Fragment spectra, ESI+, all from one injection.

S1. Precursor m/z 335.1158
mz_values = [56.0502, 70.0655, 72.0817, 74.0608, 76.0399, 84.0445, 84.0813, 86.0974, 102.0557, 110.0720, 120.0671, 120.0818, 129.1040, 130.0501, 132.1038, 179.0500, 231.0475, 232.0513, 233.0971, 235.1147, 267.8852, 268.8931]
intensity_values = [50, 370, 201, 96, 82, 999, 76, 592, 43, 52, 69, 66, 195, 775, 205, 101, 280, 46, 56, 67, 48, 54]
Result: By mass alone: 130.0501 C5H8NO3+, 86.0974 C5H12N+, 84.0813 C5H10N+, 84.0445 C4H6NO+, 76.0399 C2H6NO2+, 74.0608 C3H8NO+, 72.0817 C4H10N+, 70.0655 C4H8N+. It comes off at 86 s.

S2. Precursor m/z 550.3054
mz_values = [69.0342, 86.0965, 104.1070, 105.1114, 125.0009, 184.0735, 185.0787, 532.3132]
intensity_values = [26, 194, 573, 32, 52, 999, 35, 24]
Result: By mass alone: 104.1070 C5H14NO+, 86.0965 C5H12N+. It comes off at 163 s.

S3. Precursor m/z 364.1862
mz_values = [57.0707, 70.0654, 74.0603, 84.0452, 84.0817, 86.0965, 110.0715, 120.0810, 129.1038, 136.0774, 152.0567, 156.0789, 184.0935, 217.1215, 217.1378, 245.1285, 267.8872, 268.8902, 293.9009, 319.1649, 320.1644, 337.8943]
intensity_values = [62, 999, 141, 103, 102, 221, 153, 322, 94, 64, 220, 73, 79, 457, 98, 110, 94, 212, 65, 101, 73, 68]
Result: Best ion formula, uncertain: C15H30N3O5S+. Estimated probability 0.70. It comes off at 96 s.

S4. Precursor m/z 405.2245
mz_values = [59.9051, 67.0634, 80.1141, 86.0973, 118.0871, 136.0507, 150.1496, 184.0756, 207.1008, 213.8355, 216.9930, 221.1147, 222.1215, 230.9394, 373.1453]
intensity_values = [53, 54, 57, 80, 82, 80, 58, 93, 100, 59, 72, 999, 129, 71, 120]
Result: Best ion formula, uncertain: C21H34NaO6+. Estimated probability 0.84. It comes off at 176 s.

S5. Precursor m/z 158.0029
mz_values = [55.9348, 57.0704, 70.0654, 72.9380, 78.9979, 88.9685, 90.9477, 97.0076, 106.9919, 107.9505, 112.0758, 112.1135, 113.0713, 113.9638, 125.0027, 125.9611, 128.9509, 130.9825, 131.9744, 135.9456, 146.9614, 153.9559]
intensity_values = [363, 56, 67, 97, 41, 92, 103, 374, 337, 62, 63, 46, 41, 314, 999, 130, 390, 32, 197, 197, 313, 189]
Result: Unassigned. It comes off at 50 s.

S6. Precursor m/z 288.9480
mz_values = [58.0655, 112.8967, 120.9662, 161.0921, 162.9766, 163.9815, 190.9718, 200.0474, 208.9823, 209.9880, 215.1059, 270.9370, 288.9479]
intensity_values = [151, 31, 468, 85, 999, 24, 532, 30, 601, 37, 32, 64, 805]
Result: [M+Na]+ of C3H8O10P2; a weak lead is 2,3-Bisphosphoglyceric acid, O=C(O)C(COP(=O)(O)O)OP(=O)(O)O or something close to it. Estimated probability 0.62. It comes off at 47 s.
Ranked candidates for C3H8O10P2 [M+Na]+: 2,3-Bisphosphoglyceric acid, O=C(O)C(COP(=O)(O)O)OP(=O)(O)O (0.29); 1,3-Bisphosphoglyceric acid, O=C(OP(=O)(O)O)C(O)COP(=O)(O)O (0.24); O=C(O)C(O)COP(=O)(O)OP(=O)(O)O (0.04); phosphono 3-hydroxy-2-phosphonooxypropanoate, O=C(OP(=O)(O)O)C(CO)OP(=O)(O)O (0.04); something else (0.39)

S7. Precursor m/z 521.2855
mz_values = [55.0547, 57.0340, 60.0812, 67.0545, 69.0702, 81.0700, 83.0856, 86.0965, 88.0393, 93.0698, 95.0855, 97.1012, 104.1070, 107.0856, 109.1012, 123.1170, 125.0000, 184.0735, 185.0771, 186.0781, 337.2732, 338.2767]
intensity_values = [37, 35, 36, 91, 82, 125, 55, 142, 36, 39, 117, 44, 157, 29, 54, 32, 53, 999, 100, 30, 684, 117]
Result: By mass alone: 109.1012 C8H13+, 104.1070 C5H14NO+, 95.0855 C7H11+, 86.0965 C5H12N+, 83.0856 C6H11+, 81.0700 C6H9+, 69.0702 C5H9+, 67.0545 C5H7+. It comes off at 200 s.

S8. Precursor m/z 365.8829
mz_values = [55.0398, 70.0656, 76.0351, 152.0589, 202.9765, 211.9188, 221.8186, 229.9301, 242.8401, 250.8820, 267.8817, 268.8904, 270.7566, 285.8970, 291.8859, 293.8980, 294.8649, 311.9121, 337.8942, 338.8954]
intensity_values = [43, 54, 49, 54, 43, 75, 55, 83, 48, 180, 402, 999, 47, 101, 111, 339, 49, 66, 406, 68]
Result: Reads as inorganic or metal-containing ion. Estimated probability 0.80. It comes off at 81 s.

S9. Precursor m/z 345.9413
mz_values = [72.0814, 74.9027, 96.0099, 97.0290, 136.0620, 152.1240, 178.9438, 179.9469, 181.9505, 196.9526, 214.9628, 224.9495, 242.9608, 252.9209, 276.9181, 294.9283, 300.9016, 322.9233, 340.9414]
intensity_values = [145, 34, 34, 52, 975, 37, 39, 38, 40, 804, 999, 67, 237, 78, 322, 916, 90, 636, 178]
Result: Reads as inorganic or metal-containing ion. Estimated probability 0.80. It comes off at 74 s.

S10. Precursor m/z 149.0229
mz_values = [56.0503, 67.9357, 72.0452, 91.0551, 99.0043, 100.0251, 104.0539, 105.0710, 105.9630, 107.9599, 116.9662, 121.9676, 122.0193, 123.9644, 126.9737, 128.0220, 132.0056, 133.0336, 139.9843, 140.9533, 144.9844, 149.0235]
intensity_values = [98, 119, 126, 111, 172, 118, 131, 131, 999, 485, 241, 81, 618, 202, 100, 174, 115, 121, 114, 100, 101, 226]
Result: By mass alone: 72.0452 C3H6NO+. It comes off at 80 s.

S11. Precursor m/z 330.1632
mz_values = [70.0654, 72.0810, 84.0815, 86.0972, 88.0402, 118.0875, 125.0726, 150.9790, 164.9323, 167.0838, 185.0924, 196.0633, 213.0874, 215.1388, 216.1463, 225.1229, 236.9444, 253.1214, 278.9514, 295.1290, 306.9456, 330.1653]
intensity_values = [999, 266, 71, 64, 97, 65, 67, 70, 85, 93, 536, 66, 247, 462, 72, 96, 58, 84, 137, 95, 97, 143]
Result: [M+H]+ of C14H23N3O6; a weak lead is Asp-Pro-Val, CC(C)C(NC(=O)C1CCCN1C(=O)C(N)CC(=O)O)C(=O)O or something close to it. Estimated probability 0.65. It comes off at 38 s.
Ranked candidates for C14H23N3O6 [M+H]+: Asp-Pro-Val, CC(C)C(NC(=O)C1CCCN1C(=O)C(N)CC(=O)O)C(=O)O (0.65); something else (0.35)

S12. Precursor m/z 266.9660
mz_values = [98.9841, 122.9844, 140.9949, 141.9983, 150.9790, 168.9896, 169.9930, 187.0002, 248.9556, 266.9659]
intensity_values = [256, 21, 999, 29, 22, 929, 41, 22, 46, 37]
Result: Likely 2,3-Bisphosphoglyceric acid, O=C(O)C(COP(=O)(O)O)OP(=O)(O)O (C3H8O10P2, [M+H]+). Likely class: Organic phosphonic acids and derivatives. Estimated probability 0.77. It comes off at 45 s.
Ranked candidates for C3H8O10P2 [M+H]+: 2,3-Bisphosphoglyceric acid, O=C(O)C(COP(=O)(O)O)OP(=O)(O)O (0.77); 1,3-Bisphosphoglyceric acid, O=C(OP(=O)(O)O)C(O)COP(=O)(O)O (0.09); (1,2-dihydroxy-3-oxo-3-phosphonooxypropyl)phosphonic acid, O=C(OP(=O)(O)O)C(O)C(O)P(=O)(O)O (0.03); something else (0.11)

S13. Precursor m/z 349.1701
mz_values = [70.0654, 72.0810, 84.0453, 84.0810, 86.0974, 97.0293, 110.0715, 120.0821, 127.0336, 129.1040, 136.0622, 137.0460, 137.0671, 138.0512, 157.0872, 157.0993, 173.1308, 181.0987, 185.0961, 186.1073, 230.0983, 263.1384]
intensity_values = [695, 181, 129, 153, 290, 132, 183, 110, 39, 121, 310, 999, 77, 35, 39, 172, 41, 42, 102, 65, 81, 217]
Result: By mass alone: 120.0821 C8H10N+, 97.0293 C5H5O2+, 86.0974 C5H12N+, 84.0810 C5H10N+, 84.0453 C4H6NO+, 72.0810 C4H10N+, 70.0654 C4H8N+. It comes off at 102 s.

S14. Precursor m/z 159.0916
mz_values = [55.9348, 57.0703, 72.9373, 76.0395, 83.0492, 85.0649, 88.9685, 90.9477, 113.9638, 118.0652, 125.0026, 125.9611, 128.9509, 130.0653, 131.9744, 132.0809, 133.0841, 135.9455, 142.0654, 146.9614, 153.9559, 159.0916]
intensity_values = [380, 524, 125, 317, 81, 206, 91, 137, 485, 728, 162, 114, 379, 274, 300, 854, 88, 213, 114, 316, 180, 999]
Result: Composition C10H11N2+; not identified further. It comes off at 62 s.

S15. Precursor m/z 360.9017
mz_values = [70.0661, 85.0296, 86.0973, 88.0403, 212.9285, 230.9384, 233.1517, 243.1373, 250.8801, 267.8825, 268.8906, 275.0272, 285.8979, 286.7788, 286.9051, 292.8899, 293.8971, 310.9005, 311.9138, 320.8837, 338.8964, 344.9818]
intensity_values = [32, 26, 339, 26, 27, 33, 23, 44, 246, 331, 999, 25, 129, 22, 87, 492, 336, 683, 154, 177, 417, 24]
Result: Reads as inorganic or metal-containing ion. Estimated probability 0.80. It comes off at 49 s.

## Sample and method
Source: Mus musculus
Acquired on: Q-Exactive
Preparation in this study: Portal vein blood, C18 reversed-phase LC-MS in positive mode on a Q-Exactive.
Run details: time: 6 weeks; treatment: intermittent hypoxia (IHH); material: portal vein blood; latitude and longitude as deposited: 32.84 N, 117.26 W; method: C18 reversed-phase, positive mode, Q-Exactive; genotype: LDLR knockout; medium: high-fat diet
Project: Mouse Blood Metabolites
